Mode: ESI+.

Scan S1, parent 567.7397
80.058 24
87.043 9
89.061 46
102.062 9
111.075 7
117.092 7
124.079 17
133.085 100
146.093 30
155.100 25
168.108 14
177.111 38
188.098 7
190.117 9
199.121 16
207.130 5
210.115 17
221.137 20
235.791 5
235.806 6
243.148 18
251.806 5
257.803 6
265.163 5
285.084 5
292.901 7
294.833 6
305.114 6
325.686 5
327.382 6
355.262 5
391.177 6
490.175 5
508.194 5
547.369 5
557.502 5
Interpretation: Fragments with one fitting formula: 89.061 C4H9O2+, 87.043 C4H7O2+. Often a marker: 89.061 (polyethylene glycol unit); isomers are possible. No confident formula. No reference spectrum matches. Elutes at 4.2 min.

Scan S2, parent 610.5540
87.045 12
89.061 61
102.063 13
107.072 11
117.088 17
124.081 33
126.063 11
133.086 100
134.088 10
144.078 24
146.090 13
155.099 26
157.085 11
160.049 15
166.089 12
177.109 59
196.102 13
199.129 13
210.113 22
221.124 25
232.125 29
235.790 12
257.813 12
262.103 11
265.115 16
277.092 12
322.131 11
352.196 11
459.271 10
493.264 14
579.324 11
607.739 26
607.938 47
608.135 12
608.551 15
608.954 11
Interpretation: Fragments with one fitting formula: 89.061 C4H9O2+, 87.045 C4H7O2+. Often a marker: 89.061 (polyethylene glycol unit); isomers are possible. No confident formula. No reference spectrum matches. Elutes at 4.2 min.

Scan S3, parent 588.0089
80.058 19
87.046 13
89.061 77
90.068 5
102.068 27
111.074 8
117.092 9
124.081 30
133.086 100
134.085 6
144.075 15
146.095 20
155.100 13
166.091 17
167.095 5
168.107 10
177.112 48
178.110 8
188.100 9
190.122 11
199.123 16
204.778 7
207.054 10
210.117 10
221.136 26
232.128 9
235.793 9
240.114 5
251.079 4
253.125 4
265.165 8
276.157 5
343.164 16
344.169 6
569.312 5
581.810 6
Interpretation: Fragments with one fitting formula: 89.061 C4H9O2+, 87.046 C4H7O2+. Often a marker: 89.061 (polyethylene glycol unit); isomers are possible. No confident formula. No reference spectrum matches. Elutes at 4.3 min.

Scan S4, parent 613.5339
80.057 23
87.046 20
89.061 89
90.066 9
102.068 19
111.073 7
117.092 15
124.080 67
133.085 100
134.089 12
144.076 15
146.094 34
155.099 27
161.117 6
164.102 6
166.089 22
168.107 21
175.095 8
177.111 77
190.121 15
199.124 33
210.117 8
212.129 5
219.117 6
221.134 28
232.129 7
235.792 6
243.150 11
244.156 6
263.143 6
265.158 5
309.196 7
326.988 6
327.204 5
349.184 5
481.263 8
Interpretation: Fragments with one fitting formula: 89.061 C4H9O2+, 87.046 C4H7O2+. Often a marker: 89.061 (polyethylene glycol unit); isomers are possible. No confident formula. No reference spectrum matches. Elutes at 4.3 min.

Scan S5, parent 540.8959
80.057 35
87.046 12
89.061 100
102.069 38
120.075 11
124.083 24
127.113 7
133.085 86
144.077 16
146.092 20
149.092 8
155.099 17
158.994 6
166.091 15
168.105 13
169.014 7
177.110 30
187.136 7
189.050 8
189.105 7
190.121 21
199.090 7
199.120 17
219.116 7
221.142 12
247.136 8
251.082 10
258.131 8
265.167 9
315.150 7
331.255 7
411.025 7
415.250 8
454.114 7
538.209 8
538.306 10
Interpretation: Fragments with one fitting formula: 127.113 C8H15O+, 89.061 C4H9O2+. Often a marker: 89.061 (polyethylene glycol unit); isomers are possible. No confident formula. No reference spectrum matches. Elutes at 4.3 min.

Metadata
Organism or sample type: Homo sapiens
Mass spectrometer: impact
Sample: material: feces; time: day 18; clinical group: healthy; extract: ethanol-water (9:1); method: C18 reverse phase, ESI positive, Maxis Impact HD
Data set: Malawi Legume Study
